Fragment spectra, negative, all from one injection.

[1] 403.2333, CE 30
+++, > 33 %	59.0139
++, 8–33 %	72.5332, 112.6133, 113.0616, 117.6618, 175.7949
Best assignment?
The ion is C20H35O8-. A better scan would help confirm this. The spectrum may be mixed. Elutes at 13.2 min.
Peak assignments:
  59.0139 C2H3O2-
  113.0616 C6H9O2-

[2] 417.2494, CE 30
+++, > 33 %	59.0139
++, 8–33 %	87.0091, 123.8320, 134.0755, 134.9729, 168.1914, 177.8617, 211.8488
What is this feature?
The ion is C21H37O8-. A better scan would help confirm this. The spectrum may be mixed. Elutes at 13.2 min.
Peak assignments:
  59.0139 C2H3O2-
  87.0091 C3H3O3-

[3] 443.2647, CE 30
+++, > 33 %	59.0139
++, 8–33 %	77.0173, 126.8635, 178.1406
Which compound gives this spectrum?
Best ion formula, uncertain: C23H39O8-. The spectrum may be mixed. Elutes at 13.2 min.
Peak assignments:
  59.0139 C2H3O2-

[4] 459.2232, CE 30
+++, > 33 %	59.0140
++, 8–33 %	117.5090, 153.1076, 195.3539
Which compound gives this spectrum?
Best ion formula, uncertain: C22H35O10-. A better scan would help confirm this. The spectrum may be mixed. Elutes at 13.2 min.
Peak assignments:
  59.0140 C2H3O2-

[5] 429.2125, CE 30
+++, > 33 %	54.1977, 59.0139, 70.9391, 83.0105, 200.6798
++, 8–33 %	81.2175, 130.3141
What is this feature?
Best ion formula, uncertain: C21H33O9-. Much of the strong signal is not assigned to this ion. The spectrum may be mixed. Elutes at 13.2 min.

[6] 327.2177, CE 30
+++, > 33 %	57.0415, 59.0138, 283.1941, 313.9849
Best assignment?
Best ion formula, uncertain: C18H31O5-. The spectrum may be mixed. Elutes at 13.2 min.

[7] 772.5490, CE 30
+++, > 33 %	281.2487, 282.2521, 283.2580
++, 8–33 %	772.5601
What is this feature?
Best ion formula, uncertain: C42H79NO9P-. Elutes at 13.2 min.
Peak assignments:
  281.2487 C18H33O2-

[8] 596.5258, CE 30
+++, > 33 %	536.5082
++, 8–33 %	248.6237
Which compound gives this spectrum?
The ion is C36H70NO5-. A better scan would help confirm this. Elutes at 13.2 min.

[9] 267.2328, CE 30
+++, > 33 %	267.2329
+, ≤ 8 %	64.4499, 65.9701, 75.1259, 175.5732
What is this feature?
Best ion formula, uncertain: C17H31O2-. A better scan would help confirm this. Elutes at 13.2 min.

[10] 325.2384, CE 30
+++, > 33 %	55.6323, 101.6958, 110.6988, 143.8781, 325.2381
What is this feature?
Best ion formula, uncertain: C19H33O4-. A better scan would help confirm this. The spectrum may be mixed. Elutes at 13.2 min.

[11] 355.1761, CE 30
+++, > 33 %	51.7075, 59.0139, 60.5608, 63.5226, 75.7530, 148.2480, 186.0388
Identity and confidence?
Best ion formula, uncertain: C18H27O7-. A better scan would help confirm this. Much of the strong signal is not assigned to this ion. The spectrum may be mixed. Elutes at 13.2 min.

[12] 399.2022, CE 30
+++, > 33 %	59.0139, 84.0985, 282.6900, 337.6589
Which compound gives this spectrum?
Best ion formula, uncertain: C20H31O8-. Much of the strong signal is not assigned to this ion. The spectrum may be mixed. Elutes at 13.2 min.

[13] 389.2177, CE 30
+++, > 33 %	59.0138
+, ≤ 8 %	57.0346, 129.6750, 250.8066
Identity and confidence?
The ion is C19H33O8-. The spectrum may be mixed. Elutes at 13.2 min.
Peak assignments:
  57.0346 C3H5O-
  59.0138 C2H3O2-

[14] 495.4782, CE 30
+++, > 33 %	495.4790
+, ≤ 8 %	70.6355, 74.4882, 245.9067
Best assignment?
Best ion formula, uncertain: C32H63O3-. A better scan would help confirm this. Elutes at 13.2 min.

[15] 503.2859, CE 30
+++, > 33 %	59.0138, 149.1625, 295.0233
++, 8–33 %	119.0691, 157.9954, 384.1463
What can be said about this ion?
Best ion formula, uncertain: C25H43O10-. This ion alone may not settle the call. Much of the strong signal is not assigned to this ion. The spectrum may be mixed. Elutes at 13.2 min.

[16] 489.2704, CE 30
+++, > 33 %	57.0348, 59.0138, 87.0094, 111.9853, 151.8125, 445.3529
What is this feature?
Best ion formula, uncertain: C24H41O10-. A better scan would help confirm this. Elutes at 13.2 min.
Peak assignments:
  57.0348 C3H5O-
  59.0138 C2H3O2-
  87.0094 C3H3O3-

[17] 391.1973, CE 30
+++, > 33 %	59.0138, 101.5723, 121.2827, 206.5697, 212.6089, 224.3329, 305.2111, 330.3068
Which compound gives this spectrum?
Best ion formula, uncertain: C18H31O9-. A better scan would help confirm this. Much of the strong signal is not assigned to this ion. Elutes at 13.2 min.

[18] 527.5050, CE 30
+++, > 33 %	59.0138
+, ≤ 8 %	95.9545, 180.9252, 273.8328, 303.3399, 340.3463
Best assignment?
Best ion formula, uncertain: C33H67O4-. A better scan would help confirm this. Elutes at 13.2 min.
Peak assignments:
  59.0138 C2H3O2-

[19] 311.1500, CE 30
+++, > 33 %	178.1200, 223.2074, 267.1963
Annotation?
Best ion formula, uncertain: C16H23O6-. This ion alone may not settle the call. The spectrum may be mixed. Elutes at 13.2 min.

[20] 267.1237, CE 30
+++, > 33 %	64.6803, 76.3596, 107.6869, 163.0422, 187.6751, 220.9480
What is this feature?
Best ion formula, uncertain: C14H19O5-. This ion alone may not settle the call. The spectrum may be mixed. Elutes at 13.2 min.

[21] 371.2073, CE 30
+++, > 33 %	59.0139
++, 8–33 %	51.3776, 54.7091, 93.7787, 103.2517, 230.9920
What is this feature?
The ion is C19H31O7-. A better scan would help confirm this. Much of the strong signal is not assigned to this ion. The spectrum may be mixed. Elutes at 13.2 min.

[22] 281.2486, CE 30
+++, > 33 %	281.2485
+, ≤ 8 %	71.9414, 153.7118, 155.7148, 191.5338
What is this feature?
Best ion formula, uncertain: C18H33O2-. A better scan would help confirm this. Elutes at 13.3 min.

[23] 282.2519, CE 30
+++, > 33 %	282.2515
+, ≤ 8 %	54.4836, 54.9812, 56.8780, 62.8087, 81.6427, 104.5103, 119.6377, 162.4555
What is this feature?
Best ion formula, uncertain: C18H33O2-. The selected precursor is its M+1 isotope peak. Elutes at 13.3 min.

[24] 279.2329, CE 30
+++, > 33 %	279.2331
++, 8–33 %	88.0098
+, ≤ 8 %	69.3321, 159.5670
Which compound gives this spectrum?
Best ion formula, uncertain: C18H31O2-. A better scan would help confirm this. Elutes at 13.3 min.

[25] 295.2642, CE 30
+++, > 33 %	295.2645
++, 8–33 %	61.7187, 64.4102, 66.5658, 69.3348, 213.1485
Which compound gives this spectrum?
The ion is C19H35O2-. A better scan would help confirm this. Elutes at 13.3 min.

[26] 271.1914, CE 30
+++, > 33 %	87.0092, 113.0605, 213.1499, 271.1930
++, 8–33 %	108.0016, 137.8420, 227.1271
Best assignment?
Best ion formula, uncertain: C15H27O4-. The spectrum may be mixed. Elutes at 13.3 min.
Peak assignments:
  87.0092 C3H3O3-
  113.0605 C6H9O2-
  213.1499 C12H21O3-
  271.1930 C15H27O4- (precursor)

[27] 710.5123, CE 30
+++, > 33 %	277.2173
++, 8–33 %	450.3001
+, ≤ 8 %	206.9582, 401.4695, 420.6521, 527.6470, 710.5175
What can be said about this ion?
A weak lead: PC O-32:4, C40H74NO7P, [M-H]-. Elutes at 13.3 min.
Peak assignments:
  277.2173 C18H29O2-
  450.3001 C22H45NO6P-
  710.5175 C40H73NO7P- (precursor)

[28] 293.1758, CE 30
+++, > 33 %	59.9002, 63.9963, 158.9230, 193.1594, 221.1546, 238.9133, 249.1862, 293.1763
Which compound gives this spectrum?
Best ion formula, uncertain: C17H25O4-. Elutes at 13.3 min.
Peak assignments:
  63.9963 C4O-•
  193.1594 C13H21O-
  221.1546 C14H21O2-
  249.1862 C16H25O2-
  293.1763 C17H25O4- (precursor)

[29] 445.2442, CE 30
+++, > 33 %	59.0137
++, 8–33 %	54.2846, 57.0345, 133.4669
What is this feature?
Best ion formula, uncertain: C22H37O9-. A better scan would help confirm this. The spectrum may be mixed. Elutes at 13.3 min.
Peak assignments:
  57.0345 C3H5O-
  59.0137 C2H3O2-

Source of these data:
Species: Caenorhabditis elegans
Instrument: Thermo Orbitrap ID-X Tribrid
This injection: material: whole worms (day 1 adults); medium: NGM plates with OP50, 51 mM NaCl; time: day 1 adult; method: negative mode lipidomics, C18; genotype: wild type; chromatography: Reversed phase; Thermo Accucore Vanquish C18+ UHPLC (100 x 2.1mm, 1.5um)
Study: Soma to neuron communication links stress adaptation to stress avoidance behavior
